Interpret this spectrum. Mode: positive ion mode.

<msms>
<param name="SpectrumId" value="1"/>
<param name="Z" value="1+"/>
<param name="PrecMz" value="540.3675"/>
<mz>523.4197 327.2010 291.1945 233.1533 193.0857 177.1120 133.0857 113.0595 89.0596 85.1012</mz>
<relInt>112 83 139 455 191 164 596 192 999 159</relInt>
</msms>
Best ion formula, uncertain: C33H50NO5+. It comes off at 6.4 min.
Fragment ions: 291.1945 = C18H27O3+; 233.1533 = C15H21O2+; 193.0857 = C11H13O3+; 113.0595 = C6H9O2+; 85.1012 = C6H13+

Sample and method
Species: Homo sapiens
Mass spectrometer: Q Exactive
Material: tooth powder
Clinical group: no disease reported
Extract: methanol-water (1:1)
Method: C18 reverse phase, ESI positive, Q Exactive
Dataset: phase2 1000 teeth
